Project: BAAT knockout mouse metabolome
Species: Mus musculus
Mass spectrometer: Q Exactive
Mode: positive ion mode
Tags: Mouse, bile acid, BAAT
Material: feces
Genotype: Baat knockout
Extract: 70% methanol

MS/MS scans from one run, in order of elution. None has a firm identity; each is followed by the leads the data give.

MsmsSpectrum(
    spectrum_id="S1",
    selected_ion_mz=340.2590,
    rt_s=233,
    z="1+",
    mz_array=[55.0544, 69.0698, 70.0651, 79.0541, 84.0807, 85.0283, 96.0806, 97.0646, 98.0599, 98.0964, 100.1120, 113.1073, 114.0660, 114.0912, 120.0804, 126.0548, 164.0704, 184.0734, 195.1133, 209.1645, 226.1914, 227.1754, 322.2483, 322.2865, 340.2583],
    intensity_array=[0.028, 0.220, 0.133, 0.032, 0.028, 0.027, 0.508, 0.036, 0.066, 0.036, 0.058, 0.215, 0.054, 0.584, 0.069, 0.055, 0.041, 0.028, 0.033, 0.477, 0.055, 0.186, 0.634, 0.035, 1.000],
    ion=["C4H7+", "C5H9+", "C4H8N+", "C6H7+", "C5H10N+", "C4H5O2+", "C6H10N+", "C6H9O+", "C5H8NO+", "C6H12N+", "C6H14N+", "C6H13N2+", "C4H8N3O+", "C6H12NO+", "C8H10N+", "C6H8NO2+", "C9H10NO2+", "", "C10H15N2O2+", "C12H21N2O+", "C12H24N3O+", "C12H23N2O2+", "C18H32N3O2+ (H2O lost)", "", "C18H34N3O3+ (precursor)"]
)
[M+H]+ of C18H33N3O3, probably O=C1CCCCCNC(=O)CCCCCNC(=O)CCCCCN1. Class: Lactams.
Structure candidates for C18H33N3O3 [M+H]+, most likely first: O=C1CCCCCNC(=O)CCCCCNC(=O)CCCCCN1, p=74%; something else, p=26%

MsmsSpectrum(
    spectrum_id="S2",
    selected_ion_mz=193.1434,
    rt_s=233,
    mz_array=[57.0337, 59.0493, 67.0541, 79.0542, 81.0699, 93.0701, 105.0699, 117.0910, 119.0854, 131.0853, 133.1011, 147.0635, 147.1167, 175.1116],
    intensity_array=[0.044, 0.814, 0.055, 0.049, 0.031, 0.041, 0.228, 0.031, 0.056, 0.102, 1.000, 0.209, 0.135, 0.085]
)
Tentative composition C9H21O4+. Much of the strong signal is not assigned to this ion.

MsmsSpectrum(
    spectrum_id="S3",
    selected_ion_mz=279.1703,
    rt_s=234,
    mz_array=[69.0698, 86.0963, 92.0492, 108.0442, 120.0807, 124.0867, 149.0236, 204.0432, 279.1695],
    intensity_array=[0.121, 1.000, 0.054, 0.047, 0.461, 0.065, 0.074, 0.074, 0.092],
    ion=["C5H9+", "C5H12N+", "C6H6N+", "C6H6NO+", "C8H10N+", "", "C8H5O3+", "", "C15H23N2O3+ (precursor)"]
)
[M+H]+ of C15H22N2O3; a weak lead is H-Leu-Phe-OH, CC(C)CC(N)C(=O)NC(Cc1ccccc1)C(=O)O or something close to it. Class: Carboxylic acids and derivatives.
Structure candidates for C15H22N2O3 [M+H]+, most likely first: H-Leu-Phe-OH, CC(C)CC(N)C(=O)NC(Cc1ccccc1)C(=O)O, p=51%; H-Ile-Phe, CCC(C)C(N)C(=O)NC(Cc1ccccc1)C(=O)O, p=6%; something else, p=43%

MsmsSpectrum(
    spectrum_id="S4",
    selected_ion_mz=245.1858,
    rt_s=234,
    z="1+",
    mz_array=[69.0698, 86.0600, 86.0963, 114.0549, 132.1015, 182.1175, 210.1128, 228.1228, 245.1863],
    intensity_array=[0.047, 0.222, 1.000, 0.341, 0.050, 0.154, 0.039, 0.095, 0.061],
    ion=["C5H9+", "C4H8NO+", "C5H12N+", "C5H8NO2+", "C6H14NO2+", "C10H16NO2+ (C2H9NO lost)", "", "", "C12H25N2O3+ (precursor)"]
)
Likely Leucylleucine, CC(C)CC(N)C(=O)NC(CC(C)C)C(=O)O or a close isomer (C12H24N2O3, [M+H]+). Class: Carboxylic acids and derivatives.
Structure candidates for C12H24N2O3 [M+H]+, most likely first: Leucylleucine, CC(C)CC(N)C(=O)NC(CC(C)C)C(=O)O, p=11%; Isoleucylisoleucine, CCC(C)C(N)C(=O)NC(C(=O)O)C(C)CC, p=5%; H-Leu-Ile-OH, CCC(C)C(NC(=O)C(N)CC(C)C)C(=O)O, p=4%; something else, p=80%

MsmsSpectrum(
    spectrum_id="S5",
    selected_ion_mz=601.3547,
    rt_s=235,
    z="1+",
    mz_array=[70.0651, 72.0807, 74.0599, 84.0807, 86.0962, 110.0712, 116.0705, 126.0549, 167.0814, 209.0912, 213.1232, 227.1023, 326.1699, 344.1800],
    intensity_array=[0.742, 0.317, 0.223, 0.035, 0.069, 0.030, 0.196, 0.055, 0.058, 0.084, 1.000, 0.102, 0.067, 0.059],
    ion=["C4H8N+", "C4H10N+", "C3H8NO+", "", "C5H12N+", "", "C5H10NO2+", "C6H8NO2+", "C8H11N2O2+", "C10H13N2O3+", "C10H17N2O3+", "C10H15N2O4+", "C15H24N3O5+", ""]
)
Tentative composition C27H49N6O9+.

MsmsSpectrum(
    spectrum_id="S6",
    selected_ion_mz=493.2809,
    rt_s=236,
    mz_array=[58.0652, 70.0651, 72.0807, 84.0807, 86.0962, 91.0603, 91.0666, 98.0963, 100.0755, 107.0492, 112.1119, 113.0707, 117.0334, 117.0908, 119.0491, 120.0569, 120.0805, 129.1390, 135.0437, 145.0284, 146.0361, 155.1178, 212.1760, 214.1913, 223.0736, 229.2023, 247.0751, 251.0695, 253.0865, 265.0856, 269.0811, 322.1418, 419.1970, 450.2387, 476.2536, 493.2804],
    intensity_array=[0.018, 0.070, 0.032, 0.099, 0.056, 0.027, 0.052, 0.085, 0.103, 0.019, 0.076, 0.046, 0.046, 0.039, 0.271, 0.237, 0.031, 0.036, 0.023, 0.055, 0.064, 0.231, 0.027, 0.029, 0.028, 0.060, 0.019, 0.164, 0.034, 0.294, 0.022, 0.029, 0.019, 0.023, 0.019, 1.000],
    ion=["C3H8N+", "C4H8N+", "C4H10N+", "C5H10N+", "C5H12N+", "", "", "C6H12N+", "C5H10NO+", "C7H7O+", "C7H14N+", "C5H9N2O+", "C8H5O+", "C6H13O2+", "C8H7O+", "C8H8O+•", "C8H10N+", "C7H17N2+", "C8H7O2+", "C9H5O2+", "C9H6O2+•", "C8H15N2O+", "C11H22N3O+", "C11H24N3O+", "", "C11H25N4O+", "C17H11O2+", "C16H11O3+", "C16H13O3+", "C17H13O3+", "", "", "C25H27N2O4+ (C3H10N2 lost)", "C26H32N3O4+ (C2H5N lost)", "C28H34N3O4+ (NH3 lost)", "C28H37N4O4+ (precursor)"]
)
C28H37N4O4+; most likely C28H36N4O4 as [M+H]+. No structure assigned.
Structure candidates for C28H36N4O4 [M+H]+, most likely first: O=C1C2c3cc(ccc3OC2c2ccc(O)cc2)C2CC(O)=NCCCN1CCCCNCCCN2, p=24%; O=C1CC2NCCCNCCCCN(CCCN1)C(=O)C=Cc1ccc(O)c(c1)Oc1ccc2cc1, p=20%; O=C1CC2NCCCNCCCCN(CCCN1)C(=O)C1c3c(cccc32)OC1c1ccc(O)cc1, p=6%; O=C1CC2NCCCCNCCCN(CCCN1)C(=O)C1c3cc2ccc3OC1c1ccc(O)cc1, p=3%; something else, p=47%

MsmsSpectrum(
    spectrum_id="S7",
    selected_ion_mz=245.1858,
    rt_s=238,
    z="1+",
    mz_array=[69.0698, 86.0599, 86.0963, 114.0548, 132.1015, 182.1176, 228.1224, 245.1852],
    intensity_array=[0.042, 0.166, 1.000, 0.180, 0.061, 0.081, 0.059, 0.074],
    ion=["C5H9+", "C4H8NO+", "C5H12N+", "C5H8NO2+", "C6H14NO2+", "C10H16NO2+ (C2H9NO lost)", "", "C12H25N2O3+ (precursor)"]
)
Likely Leucylleucine, CC(C)CC(N)C(=O)NC(CC(C)C)C(=O)O or a close isomer (C12H24N2O3, [M+H]+). Class: Carboxylic acids and derivatives.
Structure candidates for C12H24N2O3 [M+H]+, most likely first: Leucylleucine, CC(C)CC(N)C(=O)NC(CC(C)C)C(=O)O, p=11%; Isoleucylisoleucine, CCC(C)C(N)C(=O)NC(C(=O)O)C(C)CC, p=5%; H-Leu-Ile-OH, CCC(C)C(NC(=O)C(N)CC(C)C)C(=O)O, p=4%; something else, p=80%

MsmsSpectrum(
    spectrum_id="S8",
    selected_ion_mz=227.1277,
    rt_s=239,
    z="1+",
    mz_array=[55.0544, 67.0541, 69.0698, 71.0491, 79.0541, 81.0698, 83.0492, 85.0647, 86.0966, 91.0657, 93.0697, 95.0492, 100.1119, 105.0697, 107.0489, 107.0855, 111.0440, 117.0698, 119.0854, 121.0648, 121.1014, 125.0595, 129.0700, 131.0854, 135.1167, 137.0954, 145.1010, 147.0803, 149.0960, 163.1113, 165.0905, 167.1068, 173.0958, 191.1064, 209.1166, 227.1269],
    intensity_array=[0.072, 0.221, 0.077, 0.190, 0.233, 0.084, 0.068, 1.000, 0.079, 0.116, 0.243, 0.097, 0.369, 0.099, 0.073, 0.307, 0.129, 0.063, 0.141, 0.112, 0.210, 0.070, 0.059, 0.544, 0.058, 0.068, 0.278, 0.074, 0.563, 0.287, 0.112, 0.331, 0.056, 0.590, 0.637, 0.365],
    ion=["C4H7+", "C5H7+", "C5H9+", "C4H7O+ from *C=CCCO", "C6H7+", "C6H9+", "C5H7O+", "C5H9O+ from *CC=CCCO", "", "", "C7H9+", "C6H7O+", "", "C8H9+", "C7H7O+", "C8H11+", "C6H7O2+", "C9H9+", "C9H11+", "C8H9O+", "C9H13+", "C7H9O2+", "C10H9+ (C2H10O4 lost)", "C10H11+ (C2H8O4 lost)", "C10H15+ (C2H4O4 lost)", "C9H13O+ (C3H6O3 lost)", "C11H13+ (CH6O4 lost)", "C10H11O+ (C2H8O3 lost)", "C10H13O+ (C2H6O3 lost)", "C11H15O+ (CH2O2 + H2O lost)", "C10H13O2+ (C2H6O2 lost)", "C10H15O2+ from *C1CCC(=O)C1CC=CCCO", "C12H13O+ (3 H2O lost)", "C12H15O2+ (2 H2O lost)", "C12H17O3+ (H2O lost)", "C12H19O4+ (precursor)"]
)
[M+H]+ of C12H18O4, probably 12-hydroxyjasmonic acid, O=C(O)CC1CCC(=O)C1CC=CCCO. Class: Fatty Acyls.
Structure candidates for C12H18O4 [M+H]+, most likely first: 12-hydroxyjasmonic acid, O=C(O)CC1CCC(=O)C1CC=CCCO, p=88%; 5-[2-(5-acetyloxolan-2-yl)ethyl]oxolan-2-one, CC(=O)C1CCC(CCC2CCC(=O)O2)O1, p=3%; something else, p=9%

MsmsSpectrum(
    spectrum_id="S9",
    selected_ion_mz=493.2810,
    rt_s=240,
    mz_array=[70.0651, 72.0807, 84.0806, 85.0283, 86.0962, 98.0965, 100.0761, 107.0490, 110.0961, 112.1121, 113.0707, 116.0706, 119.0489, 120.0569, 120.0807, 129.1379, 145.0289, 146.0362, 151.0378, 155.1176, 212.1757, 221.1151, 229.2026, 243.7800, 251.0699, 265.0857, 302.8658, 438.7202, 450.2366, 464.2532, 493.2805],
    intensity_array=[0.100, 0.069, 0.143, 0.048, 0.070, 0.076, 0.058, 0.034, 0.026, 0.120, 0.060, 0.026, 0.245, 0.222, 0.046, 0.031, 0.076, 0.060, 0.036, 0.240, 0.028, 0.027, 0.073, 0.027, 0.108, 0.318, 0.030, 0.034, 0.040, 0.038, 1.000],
    ion=["C4H8N+", "C4H10N+", "C5H10N+", "C4H5O2+", "C5H12N+", "C6H12N+", "C5H10NO+", "C7H7O+", "C7H12N+", "C7H14N+", "C5H9N2O+", "C5H10NO2+", "C8H7O+", "C8H8O+•", "C8H10N+", "C7H17N2+", "C9H5O2+", "C9H6O2+•", "", "C8H15N2O+", "C11H22N3O+", "", "C11H25N4O+", "", "C16H11O3+", "C17H13O3+", "", "", "", "C27H34N3O4+ (CH3N lost)", "C28H37N4O4+ (precursor)"]
)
C28H37N4O4+; most likely C28H36N4O4 as [M+H]+. No structure assigned.
Structure candidates for C28H36N4O4 [M+H]+, most likely first: O=C1C2c3cc(ccc3OC2c2ccc(O)cc2)C2CC(O)=NCCCN1CCCCNCCCN2, p=24%; O=C1CC2NCCCNCCCCN(CCCN1)C(=O)C=Cc1ccc(O)c(c1)Oc1ccc2cc1, p=20%; O=C1CC2NCCCNCCCCN(CCCN1)C(=O)C1c3c(cccc32)OC1c1ccc(O)cc1, p=6%; O=C1CC2NCCCCNCCCN(CCCN1)C(=O)C1c3cc2ccc3OC1c1ccc(O)cc1, p=3%; something else, p=47%

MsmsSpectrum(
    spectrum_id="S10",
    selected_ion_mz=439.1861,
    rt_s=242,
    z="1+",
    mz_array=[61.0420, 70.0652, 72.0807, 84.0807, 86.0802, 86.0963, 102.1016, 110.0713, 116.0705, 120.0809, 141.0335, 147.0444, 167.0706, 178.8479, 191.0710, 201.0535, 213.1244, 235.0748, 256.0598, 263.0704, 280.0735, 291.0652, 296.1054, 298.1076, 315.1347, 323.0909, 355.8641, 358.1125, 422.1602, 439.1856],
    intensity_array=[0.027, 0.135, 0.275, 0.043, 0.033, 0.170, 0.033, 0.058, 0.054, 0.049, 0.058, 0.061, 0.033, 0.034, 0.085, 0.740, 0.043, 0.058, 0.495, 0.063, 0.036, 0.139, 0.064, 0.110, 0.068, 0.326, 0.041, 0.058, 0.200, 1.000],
    ion=["", "C4H8N+", "C4H10N+", "C5H10N+", "", "C5H12N+", "", "", "C5H10NO2+", "C8H10N+", "", "C9H7O2+", "C9H11O3+", "", "C11H11O3+", "C12H9O3+", "", "C16H11O2+", "C14H10NO4+", "C17H11O3+", "", "C18H11O4+", "", "C17H16NO4+", "C17H19N2O4+", "C19H15O5+", "", "", "C24H24NO6+ (NH3 lost)", "C24H27N2O6+ (precursor)"]
)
C24H27N2O6+; most likely C24H26N2O6 as [M+H]+. No structure assigned.

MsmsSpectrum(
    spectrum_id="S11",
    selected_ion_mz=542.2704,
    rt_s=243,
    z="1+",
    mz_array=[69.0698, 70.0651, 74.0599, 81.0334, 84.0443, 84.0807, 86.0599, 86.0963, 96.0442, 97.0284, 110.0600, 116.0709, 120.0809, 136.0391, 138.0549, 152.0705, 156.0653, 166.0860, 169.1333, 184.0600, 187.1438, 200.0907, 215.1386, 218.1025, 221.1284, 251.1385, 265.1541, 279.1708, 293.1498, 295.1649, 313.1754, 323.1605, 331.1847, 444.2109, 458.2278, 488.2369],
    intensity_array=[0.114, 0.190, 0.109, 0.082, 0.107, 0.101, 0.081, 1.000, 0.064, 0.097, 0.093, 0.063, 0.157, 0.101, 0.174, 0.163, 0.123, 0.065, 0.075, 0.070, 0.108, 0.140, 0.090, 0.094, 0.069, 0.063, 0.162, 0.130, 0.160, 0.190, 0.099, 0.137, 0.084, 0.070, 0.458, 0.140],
    ion=["C5H9+", "C4H8N+", "C3H8NO+", "C5H5O+", "C4H6NO+", "C5H10N+", "C4H8NO+", "C5H12N+", "C5H6NO+", "C5H5O2+", "C6H8NO+", "C5H10NO2+", "C8H10N+", "C7H6NO2+", "C7H8NO2+", "C8H10NO2+", "C7H10NO3+", "C9H12NO2+", "C9H17N2O+", "C8H10NO4+", "C9H19N2O2+", "C9H14NO4+", "C10H19N2O3+", "C9H16NO5+", "C12H17N2O2+", "C13H19N2O3+", "C14H21N2O3+", "C15H23N2O3+", "C15H21N2O4+", "C15H23N2O4+", "C15H25N2O5+", "C16H23N2O5+", "", "C23H30N3O6+ (C2H10O4 lost)", "C24H32N3O6+ (CH8O4 lost)", "C25H34N3O7+ (3 H2O lost)"]
)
C25H40N3O10+; most likely C25H39N3O10 as [M+H]+. No structure assigned. Class: Carboxylic acids and derivatives. A better scan would help confirm this.
Structure candidates for C25H39N3O10 [M+H]+, most likely first: CCC(C)C(NC(=O)C(NCC(=O)C(O)C(O)C(O)CO)C(C)O)C(=O)NC(Cc1ccccc1)C(=O)O (in silico), p=14%; something else, p=86%

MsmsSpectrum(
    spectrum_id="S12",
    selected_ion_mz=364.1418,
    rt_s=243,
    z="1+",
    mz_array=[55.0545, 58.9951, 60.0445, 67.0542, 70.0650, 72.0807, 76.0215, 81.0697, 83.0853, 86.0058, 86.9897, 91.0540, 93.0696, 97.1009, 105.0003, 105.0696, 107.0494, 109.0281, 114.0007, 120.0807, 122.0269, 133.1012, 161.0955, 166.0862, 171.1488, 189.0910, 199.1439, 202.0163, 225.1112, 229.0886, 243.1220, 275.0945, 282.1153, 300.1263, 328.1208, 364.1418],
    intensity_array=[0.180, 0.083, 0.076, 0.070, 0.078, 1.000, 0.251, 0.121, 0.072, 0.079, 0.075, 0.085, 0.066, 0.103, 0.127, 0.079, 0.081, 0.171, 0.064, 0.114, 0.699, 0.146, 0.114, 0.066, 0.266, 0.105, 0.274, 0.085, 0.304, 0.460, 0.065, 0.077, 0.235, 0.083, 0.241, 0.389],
    ion=["C4H7+", "C2H3S+", "C2H6NO+", "C5H7+", "C4H8N+", "C4H10N+", "C2H6NS+", "C6H9+", "C6H11+", "C3H4NS+", "C3H3OS+", "C7H7+", "C7H9+", "C7H13+", "C3H5O2S+", "C8H9+", "C7H7O+", "C6H5O2+", "C4H4NOS+", "C8H10N+", "C3H8NO2S+", "C10H13+", "C11H13O+", "C9H12NO2+", "", "C12H13O2+", "", "C7H8NO4S+", "C12H17O4+", "C11H17O3S+", "C12H19O5+", "C12H19O5S+ (C3H7NO2 lost)", "C14H20NO3S+ (CH6O4 lost)", "C14H22NO4S+ (CH2O2 + H2O lost)", "C15H22NO5S+ (2 H2O lost)", "C15H26NO7S+ (precursor)"]
)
Tentative composition C15H26NO7S+.
Structure candidates for C15H25NO7S [M+H]+, most likely first: NC(CSC(CC(=O)CCCCCCCC(=O)O)C(=O)O)C(=O)O (in silico), p=12%; something else, p=88%

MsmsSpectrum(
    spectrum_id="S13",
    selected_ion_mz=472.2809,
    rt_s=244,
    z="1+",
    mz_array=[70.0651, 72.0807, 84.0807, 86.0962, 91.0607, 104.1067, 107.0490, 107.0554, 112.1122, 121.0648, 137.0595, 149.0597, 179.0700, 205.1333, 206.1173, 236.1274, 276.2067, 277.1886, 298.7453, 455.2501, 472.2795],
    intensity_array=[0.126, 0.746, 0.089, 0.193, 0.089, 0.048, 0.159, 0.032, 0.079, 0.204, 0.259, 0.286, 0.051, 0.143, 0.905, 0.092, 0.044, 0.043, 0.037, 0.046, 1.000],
    ion=["C4H8N+", "C4H10N+", "C5H10N+", "C5H12N+", "", "C5H14NO+", "C7H7O+", "", "C7H14N+", "C8H9O+", "C8H9O2+", "C9H9O2+", "C10H11O3+", "C12H17N2O+", "C12H16NO2+", "C13H18NO3+", "C16H26N3O+", "", "", "", "C26H38N3O5+ (precursor)"]
)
C26H38N3O5+; most likely C26H37N3O5 as [M+H]+. No structure assigned. Class: Phenols.
Structure candidates for C26H37N3O5 [M+H]+, most likely first: COc1cc(CCC(=O)NCCCN(CCCCN)C(=O)CCc2ccc(O)cc2)ccc1O (in silico), p=12%; COc1cc(CCC(=O)N(CCCCN)CCCNC(=O)CCc2ccc(O)cc2)ccc1O (in silico), p=5%; something else, p=83%

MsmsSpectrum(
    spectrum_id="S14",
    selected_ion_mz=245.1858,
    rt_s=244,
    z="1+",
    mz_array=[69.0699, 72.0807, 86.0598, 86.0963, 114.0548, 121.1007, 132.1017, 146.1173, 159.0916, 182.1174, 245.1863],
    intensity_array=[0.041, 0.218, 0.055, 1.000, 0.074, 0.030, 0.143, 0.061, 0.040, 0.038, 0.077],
    ion=["C5H9+", "C4H10N+", "C4H8NO+", "C5H12N+", "C5H8NO2+", "", "C6H14NO2+", "C7H16NO2+ (C5H9NO lost)", "", "", "C12H25N2O3+ (precursor)"]
)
[M+H]+ of C12H24N2O3; a weak lead is Leucylleucine, CC(C)CC(N)C(=O)NC(CC(C)C)C(=O)O or something close to it. Class: Carboxylic acids and derivatives.
Structure candidates for C12H24N2O3 [M+H]+, most likely first: Leucylleucine, CC(C)CC(N)C(=O)NC(CC(C)C)C(=O)O, p=10%; Isoleucylisoleucine, CCC(C)C(N)C(=O)NC(C(=O)O)C(C)CC, p=5%; H-Leu-Ile-OH, CCC(C)C(NC(=O)C(N)CC(C)C)C(=O)O, p=4%; something else, p=81%

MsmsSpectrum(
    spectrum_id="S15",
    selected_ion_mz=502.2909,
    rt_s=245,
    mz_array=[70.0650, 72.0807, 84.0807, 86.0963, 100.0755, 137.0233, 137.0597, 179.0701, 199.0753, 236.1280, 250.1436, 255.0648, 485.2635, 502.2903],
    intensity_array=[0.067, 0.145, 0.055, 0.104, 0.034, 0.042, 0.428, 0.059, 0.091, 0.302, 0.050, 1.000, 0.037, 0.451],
    ion=["C4H8N+", "C4H10N+", "C5H10N+", "C5H12N+", "", "C7H5O3+", "C8H9O2+", "C10H11O3+", "C13H11O2+", "C13H18NO3+", "C14H20NO3+", "C15H11O4+", "", "C27H40N3O6+ (precursor)"]
)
C27H40N3O6+; most likely C27H39N3O6 as [M+H]+. No structure assigned. Class: Phenols.
Structure candidates for C27H39N3O6 [M+H]+, most likely first: COc1cc(CCC(=O)NCCCCNCCCNC(=O)CCc2ccc(O)c(OC)c2)ccc1O (in silico), p=14%; something else, p=86%
